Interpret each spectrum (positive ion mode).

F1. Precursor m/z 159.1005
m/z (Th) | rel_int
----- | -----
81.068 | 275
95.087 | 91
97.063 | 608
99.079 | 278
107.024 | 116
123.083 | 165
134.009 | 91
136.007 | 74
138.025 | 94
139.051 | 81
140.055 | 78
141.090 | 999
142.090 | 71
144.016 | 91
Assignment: Mass differences fit H2O to 141.090, C2H4O2 to 99.079. Formula: undetermined. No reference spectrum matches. Elutes at 1.0 min.

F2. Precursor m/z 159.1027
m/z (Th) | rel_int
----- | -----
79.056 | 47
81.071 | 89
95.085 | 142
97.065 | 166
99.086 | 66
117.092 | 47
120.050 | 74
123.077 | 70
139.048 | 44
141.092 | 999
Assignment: Mass differences fit H2O to 141.092. By mass alone: 97.065 C6H9O+, 95.085 C7H11+. Formula: undetermined. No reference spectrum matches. Elutes at 1.0 min.

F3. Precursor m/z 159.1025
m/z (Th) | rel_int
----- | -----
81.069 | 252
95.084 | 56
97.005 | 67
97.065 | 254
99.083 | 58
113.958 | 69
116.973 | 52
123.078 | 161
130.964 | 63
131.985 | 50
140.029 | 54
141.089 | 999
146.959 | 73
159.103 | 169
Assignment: By mass alone: 97.065 C6H9O+, 81.069 C6H9+. Formula: undetermined. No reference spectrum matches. Elutes at 1.0 min.

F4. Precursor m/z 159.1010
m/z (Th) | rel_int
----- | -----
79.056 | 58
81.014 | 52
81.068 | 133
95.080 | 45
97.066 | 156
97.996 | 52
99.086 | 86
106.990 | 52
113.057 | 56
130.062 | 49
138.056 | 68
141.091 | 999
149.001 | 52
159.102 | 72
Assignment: C8H15O3+; most likely C8H14O3 as [M+H]+. No structure assigned. A better scan would help confirm this. (p = 0.88). Elutes at 1.0 min.
Fragment ions: 141.091 = C8H13O2+ loss of H2O | 159.102 = C8H15O3+ precursor

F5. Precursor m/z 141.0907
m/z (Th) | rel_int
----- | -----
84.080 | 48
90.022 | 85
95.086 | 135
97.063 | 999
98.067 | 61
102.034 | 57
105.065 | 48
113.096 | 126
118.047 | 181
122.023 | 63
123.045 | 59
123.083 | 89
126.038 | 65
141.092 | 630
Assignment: Tentative composition C8H13O2+. A better scan would help confirm this. Much of the strong signal is not assigned to this ion. Elutes at 1.1 min.

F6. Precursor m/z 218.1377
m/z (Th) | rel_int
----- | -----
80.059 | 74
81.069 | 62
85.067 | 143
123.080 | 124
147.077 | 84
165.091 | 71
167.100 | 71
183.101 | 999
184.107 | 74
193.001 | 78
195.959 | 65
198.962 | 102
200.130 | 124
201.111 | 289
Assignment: Tentative composition C10H20NO4+. (p = 0.79). Elutes at 1.2 min.
Fragment ions: 123.080 = C8H11O+ loss of C2H9NO3 | 165.091 = C10H13O2+ loss of 2 H2O + NH3 | 183.101 = C10H15O3+ loss of H2O + NH3 | 201.111 = C10H17O4+ loss of NH3

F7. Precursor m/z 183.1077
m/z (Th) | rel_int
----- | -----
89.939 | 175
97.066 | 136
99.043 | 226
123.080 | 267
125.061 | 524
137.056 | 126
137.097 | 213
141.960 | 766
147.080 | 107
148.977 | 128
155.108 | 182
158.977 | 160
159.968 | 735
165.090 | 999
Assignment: Formula: undetermined. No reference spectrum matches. Elutes at 1.3 min.

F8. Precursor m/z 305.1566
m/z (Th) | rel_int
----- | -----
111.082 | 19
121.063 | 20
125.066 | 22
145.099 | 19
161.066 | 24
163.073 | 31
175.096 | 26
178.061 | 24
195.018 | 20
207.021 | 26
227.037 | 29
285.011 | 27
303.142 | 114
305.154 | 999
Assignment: Tentative composition C12H26NaO7+. This ion alone may not settle the call. Elutes at 1.3 min.
